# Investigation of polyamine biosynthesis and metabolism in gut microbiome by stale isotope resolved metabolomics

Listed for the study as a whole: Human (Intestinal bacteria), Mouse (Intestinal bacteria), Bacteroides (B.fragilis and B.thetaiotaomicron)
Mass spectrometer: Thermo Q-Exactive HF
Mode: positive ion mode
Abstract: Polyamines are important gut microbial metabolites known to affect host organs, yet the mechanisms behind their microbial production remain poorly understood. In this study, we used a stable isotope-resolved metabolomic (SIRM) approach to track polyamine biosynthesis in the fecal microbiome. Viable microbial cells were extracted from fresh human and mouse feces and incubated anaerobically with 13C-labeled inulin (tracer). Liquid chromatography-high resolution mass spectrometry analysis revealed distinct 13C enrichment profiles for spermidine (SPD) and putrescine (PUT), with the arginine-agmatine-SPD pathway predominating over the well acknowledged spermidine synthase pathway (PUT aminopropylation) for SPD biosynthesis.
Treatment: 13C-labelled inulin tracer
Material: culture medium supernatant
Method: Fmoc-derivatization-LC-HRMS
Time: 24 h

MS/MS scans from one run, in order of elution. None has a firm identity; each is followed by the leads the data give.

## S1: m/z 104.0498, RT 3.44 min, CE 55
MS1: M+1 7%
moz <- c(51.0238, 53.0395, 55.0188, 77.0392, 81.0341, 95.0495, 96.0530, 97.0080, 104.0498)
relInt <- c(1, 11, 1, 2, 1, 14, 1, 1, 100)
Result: The ion is C7H6N+.

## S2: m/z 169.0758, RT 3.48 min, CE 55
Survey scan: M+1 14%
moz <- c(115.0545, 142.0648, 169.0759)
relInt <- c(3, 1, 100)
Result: [M+H]+ of C11H8N2; best candidate, uncertain: Norharman, c1ccc2c(c1)[nH]c1cnccc12. Likely class: Indoles and derivatives. (p = 0.54).
Assigned peaks: 115.0545 = C9H7+ (loss of C2H2N2); 142.0648 = C10H8N+ (loss of HCN); 169.0759 = C11H9N2+ (precursor)
Candidates for C11H8N2 [M+H]+, with the chance of each: Norharman, c1ccc2c(c1)[nH]c1cnccc12 54%; 5-Carboline, c1ccc2c(c1)[nH]c1ccncc12 4%; other 42%

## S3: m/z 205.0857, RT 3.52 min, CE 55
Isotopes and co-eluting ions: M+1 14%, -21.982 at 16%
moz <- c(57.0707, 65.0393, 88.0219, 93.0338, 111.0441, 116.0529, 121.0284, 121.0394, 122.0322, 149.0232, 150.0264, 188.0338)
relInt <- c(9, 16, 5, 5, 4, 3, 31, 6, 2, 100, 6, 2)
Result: [M+H-H2O]+ of C12H14O4; probably Monobutyl phthalate, CCCCOC(=O)c1ccccc1C(=O)O or a near isomer. Likely class: Benzene and substituted derivatives. (p = 0.87).
Assigned peaks: 57.0707 = C4H9+ (loss of C8H4O3); 65.0393 = C5H5+ (loss of C7H8O3); 93.0338 = C6H5O+ (loss of C6H8O2); 111.0441 = C6H7O2+ (loss of C6H6O); 121.0284 = C7H5O2+ (loss of C5H8O); 149.0232 = C8H5O3+ (loss of C4H8)
Candidates for C12H14O4 [M+H-H2O]+, with the chance of each: Monobutyl phthalate, CCCCOC(=O)c1ccccc1C(=O)O 35%; other 65%

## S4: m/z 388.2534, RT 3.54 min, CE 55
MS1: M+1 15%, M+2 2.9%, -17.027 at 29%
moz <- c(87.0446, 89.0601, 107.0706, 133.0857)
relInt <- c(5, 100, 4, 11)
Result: Likely Octaethylene glycol, OCCOCCOCCOCCOCCOCCOCCOCCO (C16H34O9, [M+NH4]+). Likely class: Organooxygen compounds. (p = 0.90).
Assigned peaks: 87.0446 = C4H7O2+; 89.0601 = C4H9O2+; 133.0857 = C6H13O3+
Candidates for C16H34O9 [M+NH4]+, with the chance of each: Octaethylene glycol, OCCOCCOCCOCCOCCOCCOCCOCCO 90%; other 10%

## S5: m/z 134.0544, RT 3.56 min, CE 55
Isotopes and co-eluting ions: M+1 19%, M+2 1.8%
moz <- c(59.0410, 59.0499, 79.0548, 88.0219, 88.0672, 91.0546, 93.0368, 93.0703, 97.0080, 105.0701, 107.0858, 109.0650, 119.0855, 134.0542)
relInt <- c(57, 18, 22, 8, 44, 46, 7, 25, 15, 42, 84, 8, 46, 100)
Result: No confident formula. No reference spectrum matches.

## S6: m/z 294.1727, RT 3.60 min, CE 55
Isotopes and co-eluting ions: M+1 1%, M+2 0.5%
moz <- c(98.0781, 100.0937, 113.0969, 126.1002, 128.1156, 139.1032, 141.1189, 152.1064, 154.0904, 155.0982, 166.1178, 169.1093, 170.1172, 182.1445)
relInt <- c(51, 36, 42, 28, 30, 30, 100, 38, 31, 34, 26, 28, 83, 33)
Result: No confident formula. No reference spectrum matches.

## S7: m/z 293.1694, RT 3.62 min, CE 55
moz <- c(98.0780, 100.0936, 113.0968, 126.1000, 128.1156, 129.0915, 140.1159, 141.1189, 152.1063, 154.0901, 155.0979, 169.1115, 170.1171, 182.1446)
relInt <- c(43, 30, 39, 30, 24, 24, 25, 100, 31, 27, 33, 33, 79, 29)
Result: Small ions: 129.0915 C7H13O2+. No confident formula. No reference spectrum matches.

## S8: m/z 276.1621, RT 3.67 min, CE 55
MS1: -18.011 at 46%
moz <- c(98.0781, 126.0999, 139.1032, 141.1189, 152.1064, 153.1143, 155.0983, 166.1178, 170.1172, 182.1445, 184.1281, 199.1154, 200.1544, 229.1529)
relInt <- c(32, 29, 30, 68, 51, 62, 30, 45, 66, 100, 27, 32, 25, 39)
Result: No confident formula. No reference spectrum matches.
